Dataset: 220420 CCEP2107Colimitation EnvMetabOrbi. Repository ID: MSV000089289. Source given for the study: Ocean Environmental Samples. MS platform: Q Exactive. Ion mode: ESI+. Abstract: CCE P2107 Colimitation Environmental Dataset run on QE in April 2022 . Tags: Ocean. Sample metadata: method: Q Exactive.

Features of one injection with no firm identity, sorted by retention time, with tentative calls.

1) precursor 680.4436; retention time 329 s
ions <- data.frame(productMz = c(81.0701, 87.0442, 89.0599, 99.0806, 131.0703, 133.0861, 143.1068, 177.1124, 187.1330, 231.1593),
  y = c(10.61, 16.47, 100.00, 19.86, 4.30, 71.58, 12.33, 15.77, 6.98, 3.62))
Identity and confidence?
[M+NH4]+ of C30H62O15; a weak lead is OCCOCCOCCOCCOCCOCCOCCCCOCCOCCOCCOCCOCCOCCOCCO or something close to it. Class: Organooxygen compounds.
Fragment ions: 81.0701 C6H9+; 87.0442 C4H7O2+; 89.0599 C4H9O2+; 99.0806 C6H11O+; 131.0703 C6H11O3+; 133.0861 C6H13O3+; 143.1068 C8H15O2+; 177.1124 C8H17O4+; 187.1330 C10H19O3+
Chance of each structure for C30H62O15 [M+NH4]+: CCOCCOCCOCCOCCOCCOCCOCCOCCOCCOCCOCCOCCOCCOCCO, p=30%; OCCOCCOCCOCCOCCOCCOCCCCOCCOCCOCCOCCOCCOCCOCCO, p=17%; something else, p=53%

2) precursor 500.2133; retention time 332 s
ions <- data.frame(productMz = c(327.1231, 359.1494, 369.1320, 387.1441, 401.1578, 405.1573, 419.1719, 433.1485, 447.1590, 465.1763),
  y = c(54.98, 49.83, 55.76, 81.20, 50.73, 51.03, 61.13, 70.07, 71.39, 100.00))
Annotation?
Tentative composition C23H34NO11+.
Fragment ions: 359.1494 C20H23O6+ (loss of C3H11NO5); 387.1441 C21H23O7+ (loss of C2H11NO4); 433.1485 C22H25O9+ (loss of CH9NO2); 465.1763 C23H29O10+ (loss of H2O + NH3)

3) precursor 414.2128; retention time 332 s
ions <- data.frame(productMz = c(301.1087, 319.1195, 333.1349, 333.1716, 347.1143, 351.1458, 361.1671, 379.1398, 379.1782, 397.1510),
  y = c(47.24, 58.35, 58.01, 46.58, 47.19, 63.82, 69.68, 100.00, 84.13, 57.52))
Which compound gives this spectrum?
Composition C20H32NO8+; not identified further. This scan alone may not settle the call.

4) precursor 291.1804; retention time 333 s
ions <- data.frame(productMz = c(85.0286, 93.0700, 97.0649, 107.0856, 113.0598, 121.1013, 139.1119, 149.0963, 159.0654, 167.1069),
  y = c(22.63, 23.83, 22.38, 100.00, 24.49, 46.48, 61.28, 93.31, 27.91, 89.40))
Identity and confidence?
Ion C14H27O6+, likely [M+H]+ of C14H26O6; structure open.
Fragment ions: 85.0286 C4H5O2+; 93.0700 C7H9+ (loss of C7H18O6); 97.0649 C6H9O+ (loss of C8H18O5); 107.0856 C8H11+ (loss of C6H16O6); 113.0598 C6H9O2+ (loss of C8H18O4); 121.1013 C9H13+ (loss of C5H14O6); 139.1119 C9H15O+ (loss of C5H12O5); 149.0963 C10H13O+ (loss of C4H14O5); 159.0654 C7H11O4+ (loss of C7H16O2)

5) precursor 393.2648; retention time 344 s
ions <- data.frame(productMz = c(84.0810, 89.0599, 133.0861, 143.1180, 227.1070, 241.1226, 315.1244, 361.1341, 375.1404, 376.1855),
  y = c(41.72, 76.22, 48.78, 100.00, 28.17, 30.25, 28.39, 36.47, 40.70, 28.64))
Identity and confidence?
By mass alone: 143.1180 C7H15N2O+, 133.0861 C6H13O3+, 89.0599 C4H9O2+, 84.0810 C5H10N+.

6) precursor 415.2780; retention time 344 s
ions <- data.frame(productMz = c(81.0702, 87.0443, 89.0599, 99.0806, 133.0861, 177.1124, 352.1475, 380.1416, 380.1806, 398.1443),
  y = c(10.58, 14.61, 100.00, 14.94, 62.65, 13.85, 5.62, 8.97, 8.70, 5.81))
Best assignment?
By mass alone: 133.0861 C6H13O3+, 99.0806 C6H11O+, 89.0599 C4H9O2+, 87.0443 C4H7O2+, 81.0702 C6H9+.

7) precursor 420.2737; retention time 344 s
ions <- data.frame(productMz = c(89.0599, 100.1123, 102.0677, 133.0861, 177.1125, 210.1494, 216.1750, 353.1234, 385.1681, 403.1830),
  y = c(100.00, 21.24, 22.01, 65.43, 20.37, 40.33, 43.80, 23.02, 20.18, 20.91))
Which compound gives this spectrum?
Ranked ion formulas (unconfirmed): C24H38NO5+ 0.18. By mass alone: 133.0861 C6H13O3+, 100.1123 C6H14N+, 89.0599 C4H9O2+.

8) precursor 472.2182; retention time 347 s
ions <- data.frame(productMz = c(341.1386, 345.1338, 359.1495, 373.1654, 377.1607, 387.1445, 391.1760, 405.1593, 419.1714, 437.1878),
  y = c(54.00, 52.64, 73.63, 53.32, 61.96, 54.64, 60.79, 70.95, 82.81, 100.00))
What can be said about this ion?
Composition C22H34NO10+; not identified further.
Fragment ions: 341.1386 C20H21O5+ (loss of C2H13NO5); 345.1338 C19H21O6+ (loss of C3H13NO4); 359.1495 C20H23O6+ (loss of C2H11NO4); 373.1654 C21H25O6+ (loss of CH9NO4); 377.1607 C20H25O7+ (loss of C2H9NO3); 387.1445 C21H23O7+ (loss of CH11NO3); 391.1760 C21H27O7+ (loss of CH7NO3); 419.1714 C22H27O8+ (loss of 2 H2O + NH3)
